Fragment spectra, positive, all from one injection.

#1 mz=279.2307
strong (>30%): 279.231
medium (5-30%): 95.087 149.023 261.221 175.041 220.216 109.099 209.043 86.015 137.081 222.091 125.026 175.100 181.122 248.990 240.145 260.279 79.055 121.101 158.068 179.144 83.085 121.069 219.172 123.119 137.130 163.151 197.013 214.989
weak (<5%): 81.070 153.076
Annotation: Best ion formula, uncertain: C18H31O2+. Retention time: 407 s.

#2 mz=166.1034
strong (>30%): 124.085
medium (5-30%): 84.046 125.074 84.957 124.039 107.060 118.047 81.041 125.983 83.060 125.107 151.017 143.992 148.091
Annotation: Not annotated. Retention time: 402 s.

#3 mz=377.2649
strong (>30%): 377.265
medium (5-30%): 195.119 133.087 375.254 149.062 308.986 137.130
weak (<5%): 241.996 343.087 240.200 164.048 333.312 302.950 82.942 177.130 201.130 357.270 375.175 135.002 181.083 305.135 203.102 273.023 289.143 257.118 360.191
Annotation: Best ion formula, uncertain: C21H38NaO4+. This scan alone may not settle the call. Retention time: 404 s.

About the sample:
Organism or sample type: Homo sapiens
Acquired on: impact
Run details: clinical group: healthy; method: C18 reverse phase, ESI positive, Maxis Impact HD; extract: ethanol-water (9:1); time: day 6; material: feces
Data set: Malawi Legume Study
Keywords: Stool, metabolomics
